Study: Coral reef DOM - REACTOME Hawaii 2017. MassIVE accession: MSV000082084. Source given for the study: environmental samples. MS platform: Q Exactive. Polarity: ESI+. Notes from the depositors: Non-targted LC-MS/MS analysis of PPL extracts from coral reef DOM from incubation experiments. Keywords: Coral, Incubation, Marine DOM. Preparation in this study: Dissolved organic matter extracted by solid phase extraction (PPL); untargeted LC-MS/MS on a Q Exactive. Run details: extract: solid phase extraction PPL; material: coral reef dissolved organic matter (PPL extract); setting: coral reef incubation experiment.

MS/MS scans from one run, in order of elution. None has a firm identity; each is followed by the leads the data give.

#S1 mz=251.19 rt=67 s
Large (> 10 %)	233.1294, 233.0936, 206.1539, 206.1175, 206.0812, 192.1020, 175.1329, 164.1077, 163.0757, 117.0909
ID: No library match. No confident formula.

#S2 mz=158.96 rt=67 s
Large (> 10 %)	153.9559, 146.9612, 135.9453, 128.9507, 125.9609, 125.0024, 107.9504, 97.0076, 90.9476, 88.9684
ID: Reads as inorganic or metal-containing ion. (p = 0.80)

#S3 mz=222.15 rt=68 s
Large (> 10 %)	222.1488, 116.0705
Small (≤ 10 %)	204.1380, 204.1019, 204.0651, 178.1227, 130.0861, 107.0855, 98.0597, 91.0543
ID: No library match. No confident formula. By mass alone: 130.0861 C6H12NO2+, 116.0705 C5H10NO2+, 107.0855 C8H11+, 91.0543 C7H7+. Often a marker: 91.0543 (benzyl or tropylium); isomers are possible.

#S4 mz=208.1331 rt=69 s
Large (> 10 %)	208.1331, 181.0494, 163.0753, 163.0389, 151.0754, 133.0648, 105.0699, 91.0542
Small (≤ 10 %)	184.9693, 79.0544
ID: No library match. No confident formula. By mass alone: 105.0699 C8H9+, 91.0542 C7H7+, 79.0544 C6H7+.

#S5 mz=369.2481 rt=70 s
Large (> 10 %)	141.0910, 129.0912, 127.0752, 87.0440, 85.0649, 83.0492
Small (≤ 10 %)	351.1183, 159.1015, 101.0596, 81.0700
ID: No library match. No confident formula. By mass alone: 159.1015 C8H15O3+, 141.0910 C8H13O2+, 129.0912 C7H13O2+, 127.0752 C7H11O2+, 101.0596 C5H9O2+, 87.0440 C4H7O2+, 85.0649 C5H9O+, 83.0492 C5H7O+, 81.0700 C6H9+.

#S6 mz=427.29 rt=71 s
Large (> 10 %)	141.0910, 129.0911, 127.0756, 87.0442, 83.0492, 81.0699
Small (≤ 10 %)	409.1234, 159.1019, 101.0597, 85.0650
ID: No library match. No confident formula. By mass alone: 159.1019 C8H15O3+, 141.0910 C8H13O2+, 129.0911 C7H13O2+, 127.0756 C7H11O2+, 101.0597 C5H9O2+, 87.0442 C4H7O2+, 85.0650 C5H9O+, 83.0492 C5H7O+, 81.0699 C6H9+.

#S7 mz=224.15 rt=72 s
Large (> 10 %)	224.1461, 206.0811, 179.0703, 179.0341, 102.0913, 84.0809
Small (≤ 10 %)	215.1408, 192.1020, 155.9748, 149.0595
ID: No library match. No confident formula. By mass alone: 102.0913 C5H12NO+.

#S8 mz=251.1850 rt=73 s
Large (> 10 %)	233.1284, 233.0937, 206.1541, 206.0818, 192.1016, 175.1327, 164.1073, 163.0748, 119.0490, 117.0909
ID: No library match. No confident formula. By mass alone: 164.1073 C10H14NO+, 117.0909 C6H13O2+.

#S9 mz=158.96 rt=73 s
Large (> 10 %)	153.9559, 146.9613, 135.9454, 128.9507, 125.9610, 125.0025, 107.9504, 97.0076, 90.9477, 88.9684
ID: Reads as inorganic or metal-containing ion. (p = 0.80)

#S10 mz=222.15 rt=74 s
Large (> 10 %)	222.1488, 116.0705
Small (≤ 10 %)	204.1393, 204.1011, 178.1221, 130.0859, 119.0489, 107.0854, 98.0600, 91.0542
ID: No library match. No confident formula. By mass alone: 116.0705 C5H10NO2+, 107.0854 C8H11+, 98.0600 C5H8NO+, 91.0542 C7H7+. Often a marker: 91.0542 (benzyl or tropylium); isomers are possible.

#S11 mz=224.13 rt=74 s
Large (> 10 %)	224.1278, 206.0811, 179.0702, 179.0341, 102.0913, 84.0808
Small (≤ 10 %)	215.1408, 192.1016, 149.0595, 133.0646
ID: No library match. No confident formula. By mass alone: 102.0913 C5H12NO+, 84.0808 C5H10N+. Often a marker: 84.0808 (lysine or pipecolate immonium); isomers are possible.

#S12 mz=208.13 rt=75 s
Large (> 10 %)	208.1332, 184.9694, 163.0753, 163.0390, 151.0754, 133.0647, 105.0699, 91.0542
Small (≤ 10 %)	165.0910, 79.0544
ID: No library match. No confident formula.

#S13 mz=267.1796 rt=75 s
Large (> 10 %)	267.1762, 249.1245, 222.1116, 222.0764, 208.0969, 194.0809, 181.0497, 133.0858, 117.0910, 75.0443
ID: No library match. No confident formula. By mass alone: 133.0858 C6H13O3+, 117.0910 C6H13O2+, 75.0443 C3H7O2+. Often a marker: 133.0858 (polyethylene glycol unit); isomers are possible.

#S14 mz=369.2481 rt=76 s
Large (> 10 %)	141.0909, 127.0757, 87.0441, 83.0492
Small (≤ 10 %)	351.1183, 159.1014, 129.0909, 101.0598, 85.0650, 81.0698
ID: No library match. No confident formula. By mass alone: 159.1014 C8H15O3+, 141.0909 C8H13O2+, 129.0909 C7H13O2+, 127.0757 C7H11O2+, 87.0441 C4H7O2+, 85.0650 C5H9O+, 83.0492 C5H7O+, 81.0698 C6H9+.

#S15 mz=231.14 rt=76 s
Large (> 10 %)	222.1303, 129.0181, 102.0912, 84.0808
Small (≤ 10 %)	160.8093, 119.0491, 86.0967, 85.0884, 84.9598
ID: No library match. No confident formula.
